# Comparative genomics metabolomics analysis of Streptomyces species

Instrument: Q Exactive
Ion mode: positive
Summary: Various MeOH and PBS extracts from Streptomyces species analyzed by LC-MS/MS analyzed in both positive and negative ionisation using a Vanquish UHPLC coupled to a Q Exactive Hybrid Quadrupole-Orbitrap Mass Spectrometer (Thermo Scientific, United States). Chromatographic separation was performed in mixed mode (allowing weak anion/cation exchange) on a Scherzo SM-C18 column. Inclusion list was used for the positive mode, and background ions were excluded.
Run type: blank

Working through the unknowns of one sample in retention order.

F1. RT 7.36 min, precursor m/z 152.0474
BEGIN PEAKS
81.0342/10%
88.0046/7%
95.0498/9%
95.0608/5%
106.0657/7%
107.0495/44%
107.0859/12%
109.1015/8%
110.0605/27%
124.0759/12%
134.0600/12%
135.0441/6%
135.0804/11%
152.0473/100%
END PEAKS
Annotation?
By mass alone: 107.0495 C7H7O+, 95.0498 C6H7O+, 81.0342 C5H5O+. No formula scored well. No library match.

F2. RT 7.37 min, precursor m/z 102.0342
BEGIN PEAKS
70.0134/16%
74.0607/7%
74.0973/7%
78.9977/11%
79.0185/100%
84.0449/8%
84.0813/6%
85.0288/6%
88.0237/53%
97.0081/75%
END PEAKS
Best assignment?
No formula scored well. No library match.

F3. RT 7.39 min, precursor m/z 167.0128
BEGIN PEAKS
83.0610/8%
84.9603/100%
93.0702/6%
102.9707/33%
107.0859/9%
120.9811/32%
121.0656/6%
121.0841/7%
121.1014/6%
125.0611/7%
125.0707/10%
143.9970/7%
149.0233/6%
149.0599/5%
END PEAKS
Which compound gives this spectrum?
Reads as inorganic or metal-containing ion. This scan alone may not settle the call. Estimated probability 0.78.

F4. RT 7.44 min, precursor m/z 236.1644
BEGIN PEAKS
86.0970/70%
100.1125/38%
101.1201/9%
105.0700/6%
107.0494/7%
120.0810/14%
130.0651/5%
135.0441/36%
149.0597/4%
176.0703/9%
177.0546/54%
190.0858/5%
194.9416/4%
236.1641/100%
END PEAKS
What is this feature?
Tentative composition C14H22NO2+. Estimated probability 0.51.
Peak assignments: 236.1641 C14H22NO2+ precursor; 149.0597 C9H9O2+ (loss of C5H13N); 135.0441 C8H7O2+; 120.0810 C8H10N+; 107.0494 C7H7O+; 105.0700 C8H9+; 100.1125 C6H14N+; 86.0970 C5H12N+
Ranked candidates for C14H22NO2 [M]+: (4-carboxyphenyl)methyl-triethylazanium, CC[N+](CC)(CC)Cc1ccc(C(=O)O)cc1 (0.10); [carboxy(phenyl)methyl]-triethylazanium, CC[N+](CC)(CC)C(C(=O)O)c1ccccc1 (0.07); none of these (0.83)

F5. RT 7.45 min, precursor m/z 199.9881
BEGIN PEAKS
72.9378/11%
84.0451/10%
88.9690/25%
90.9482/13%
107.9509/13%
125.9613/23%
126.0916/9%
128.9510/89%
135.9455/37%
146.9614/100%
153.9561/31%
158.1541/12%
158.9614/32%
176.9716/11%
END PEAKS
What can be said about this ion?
Reads as inorganic or metal-containing ion. Estimated probability 0.80.

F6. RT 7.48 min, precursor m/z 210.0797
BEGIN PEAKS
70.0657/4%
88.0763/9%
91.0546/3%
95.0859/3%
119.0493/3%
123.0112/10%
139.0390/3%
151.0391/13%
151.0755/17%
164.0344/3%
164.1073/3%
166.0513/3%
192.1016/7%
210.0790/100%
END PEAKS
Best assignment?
Tentative composition C7H16NO4S+.

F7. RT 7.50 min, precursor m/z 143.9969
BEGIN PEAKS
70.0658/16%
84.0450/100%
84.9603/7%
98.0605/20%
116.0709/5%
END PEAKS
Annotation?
Reads as inorganic or metal-containing ion. This scan alone may not settle the call. Estimated probability 0.72.

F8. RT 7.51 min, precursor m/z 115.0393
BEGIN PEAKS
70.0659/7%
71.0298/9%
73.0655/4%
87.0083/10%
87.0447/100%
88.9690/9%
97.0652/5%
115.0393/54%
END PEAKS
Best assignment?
Likely formula C5H6O3 ([M+H]+, ion C5H7O3+). This scan alone may not settle the call. Estimated probability 0.72.
Peak assignments: 115.0393 C5H7O3+ precursor; 87.0447 C4H7O2+ (loss of CO); 87.0083 C3H3O3+ (loss of C2H4)

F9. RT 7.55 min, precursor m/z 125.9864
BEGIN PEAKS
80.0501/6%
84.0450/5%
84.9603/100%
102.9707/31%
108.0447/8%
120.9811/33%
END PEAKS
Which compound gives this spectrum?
Likely calcium adduct ion: CaC3H4NO2+. Estimated probability 0.65.

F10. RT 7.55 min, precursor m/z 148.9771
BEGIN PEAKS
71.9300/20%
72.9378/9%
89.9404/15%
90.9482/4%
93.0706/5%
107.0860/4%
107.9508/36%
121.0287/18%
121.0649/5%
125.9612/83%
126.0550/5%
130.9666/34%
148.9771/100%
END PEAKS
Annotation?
Likely iron adduct ion: FeC2H7NO3+. Estimated probability 0.97.

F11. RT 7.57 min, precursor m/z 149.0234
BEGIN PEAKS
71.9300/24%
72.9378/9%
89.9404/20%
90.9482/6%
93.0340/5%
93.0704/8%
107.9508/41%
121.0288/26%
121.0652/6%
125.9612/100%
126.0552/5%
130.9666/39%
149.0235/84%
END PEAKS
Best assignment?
Reads as inorganic or metal-containing ion. Estimated probability 0.80.

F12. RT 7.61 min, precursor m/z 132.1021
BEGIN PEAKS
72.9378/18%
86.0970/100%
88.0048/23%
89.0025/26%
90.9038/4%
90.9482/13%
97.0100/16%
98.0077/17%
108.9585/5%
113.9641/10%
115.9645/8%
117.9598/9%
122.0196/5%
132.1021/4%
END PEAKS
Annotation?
Likely formula C6H13NO2 ([M+H]+, ion C6H14NO2+). Much of the strong signal is not assigned to this ion.

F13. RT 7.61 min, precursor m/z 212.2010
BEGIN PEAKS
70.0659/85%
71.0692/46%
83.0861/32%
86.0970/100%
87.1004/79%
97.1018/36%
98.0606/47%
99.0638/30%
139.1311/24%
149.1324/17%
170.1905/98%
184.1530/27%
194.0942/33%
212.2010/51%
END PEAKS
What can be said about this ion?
Likely formula C13H25NO ([M+H]+, ion C13H26NO+). Estimated probability 0.76.
Peak assignments: 212.2010 C13H26NO+ precursor; 170.1905 C11H24N+ (loss of C2H2O); 149.1324 C11H17+ (loss of C2H9NO); 98.0606 C5H8NO+; 97.1018 C7H13+; 86.0970 C5H12N+; 83.0861 C6H11+; 70.0659 C4H8N+
Ranked candidates for C13H25NO [M+H]+: N-undec-10-enylacetamide, C=CCCCCCCCCCNC(C)=O (0.45); none of these (0.55)

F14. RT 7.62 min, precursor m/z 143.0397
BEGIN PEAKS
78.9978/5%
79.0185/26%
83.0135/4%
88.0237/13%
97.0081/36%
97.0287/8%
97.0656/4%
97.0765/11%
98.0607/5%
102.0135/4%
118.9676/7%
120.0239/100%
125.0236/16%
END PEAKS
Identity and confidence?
By mass alone: 98.0607 C5H8NO+. No formula scored well. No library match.

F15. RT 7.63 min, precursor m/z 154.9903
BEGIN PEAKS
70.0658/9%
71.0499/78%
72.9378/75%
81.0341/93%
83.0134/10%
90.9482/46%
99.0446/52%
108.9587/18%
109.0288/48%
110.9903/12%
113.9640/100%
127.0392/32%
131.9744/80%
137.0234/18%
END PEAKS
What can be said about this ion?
Reads as inorganic or metal-containing ion. This scan alone may not settle the call. Estimated probability 0.78.
